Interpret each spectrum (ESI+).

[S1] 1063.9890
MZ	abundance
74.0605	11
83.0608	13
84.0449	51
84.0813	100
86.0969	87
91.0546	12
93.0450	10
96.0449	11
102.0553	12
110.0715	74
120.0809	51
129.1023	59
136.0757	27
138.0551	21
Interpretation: Small ions: 120.0809 C8H10N+, 110.0715 C5H8N3+, 102.0553 C4H8NO2+, 96.0449 C5H6NO+, 93.0450 C5H5N2+, 91.0546 C7H7+, 86.0969 C5H12N+, 84.0813 C5H10N+, 84.0449 C4H6NO+, 83.0608 C4H7N2+, 74.0605 C3H8NO+. Formula: undetermined. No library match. Retention 6.1 min.

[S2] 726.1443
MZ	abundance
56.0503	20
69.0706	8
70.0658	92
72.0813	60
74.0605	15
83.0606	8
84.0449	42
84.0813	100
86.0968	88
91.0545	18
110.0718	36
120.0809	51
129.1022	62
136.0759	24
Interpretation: Small ions: 120.0809 C8H10N+, 91.0545 C7H7+, 86.0968 C5H12N+, 84.0813 C5H10N+, 84.0449 C4H6NO+, 83.0606 C4H7N2+, 74.0605 C3H8NO+, 72.0813 C4H10N+, 70.0658 C4H8N+, 69.0706 C5H9+, 56.0503 C3H6N+. Formula: undetermined. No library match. Retention 6.1 min.

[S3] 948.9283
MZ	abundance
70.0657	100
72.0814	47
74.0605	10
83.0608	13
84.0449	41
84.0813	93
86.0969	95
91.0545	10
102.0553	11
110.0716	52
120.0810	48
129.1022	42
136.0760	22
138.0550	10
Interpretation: Small ions: 136.0760 C8H10NO+, 120.0810 C8H10N+, 110.0716 C5H8N3+, 102.0553 C4H8NO2+, 91.0545 C7H7+, 86.0969 C5H12N+, 84.0813 C5H10N+, 84.0449 C4H6NO+, 83.0608 C4H7N2+, 74.0605 C3H8NO+, 72.0814 C4H10N+, 70.0657 C4H8N+. Formula: undetermined. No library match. Retention 6.1 min.

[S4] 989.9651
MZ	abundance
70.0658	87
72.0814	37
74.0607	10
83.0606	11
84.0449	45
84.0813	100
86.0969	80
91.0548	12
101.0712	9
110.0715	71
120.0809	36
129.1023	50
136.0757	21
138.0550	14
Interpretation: Small ions: 120.0809 C8H10N+, 110.0715 C5H8N3+, 101.0712 C4H9N2O+, 91.0548 C7H7+, 86.0969 C5H12N+, 84.0813 C5H10N+, 84.0449 C4H6NO+, 83.0606 C4H7N2+, 74.0607 C3H8NO+, 72.0814 C4H10N+, 70.0658 C4H8N+. Formula: undetermined. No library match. Retention 6.1 min.

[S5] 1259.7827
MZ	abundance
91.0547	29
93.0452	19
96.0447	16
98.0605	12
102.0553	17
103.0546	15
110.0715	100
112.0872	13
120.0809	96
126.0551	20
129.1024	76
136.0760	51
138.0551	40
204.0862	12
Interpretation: Small ions: 120.0809 C8H10N+, 112.0872 C5H10N3+, 110.0715 C5H8N3+, 103.0546 C8H7+, 102.0553 C4H8NO2+, 98.0605 C5H8NO+, 96.0447 C5H6NO+, 93.0452 C5H5N2+, 91.0547 C7H7+. Formula: undetermined. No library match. Retention 6.1 min.

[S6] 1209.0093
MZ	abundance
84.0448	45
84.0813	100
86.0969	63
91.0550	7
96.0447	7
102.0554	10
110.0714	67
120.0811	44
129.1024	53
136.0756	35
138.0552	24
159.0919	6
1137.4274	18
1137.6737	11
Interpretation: Small ions: 159.0919 C10H11N2+, 120.0811 C8H10N+, 110.0714 C5H8N3+, 102.0554 C4H8NO2+, 96.0447 C5H6NO+, 91.0550 C7H7+, 86.0969 C5H12N+, 84.0813 C5H10N+, 84.0448 C4H6NO+. Formula: undetermined. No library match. Retention 6.3 min.

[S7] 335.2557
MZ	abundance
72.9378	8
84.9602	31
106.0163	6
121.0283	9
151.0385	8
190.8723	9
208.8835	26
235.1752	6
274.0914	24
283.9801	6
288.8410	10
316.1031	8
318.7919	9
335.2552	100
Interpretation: The ion is C19H36NaO3+. This ion alone may not settle the call. Retention 7.1 min.

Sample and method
Sample origin: Mus musculus
MS platform: Q Exactive
Extract: methanol-water (1:1)
Material: heart slices
Latitude and longitude as deposited: 35.19 N, 97.44 W
Method: C8 column, positive mode, Q Exactive
Study: Carnitine Heart Slices Positive Mode 452019
Keywords: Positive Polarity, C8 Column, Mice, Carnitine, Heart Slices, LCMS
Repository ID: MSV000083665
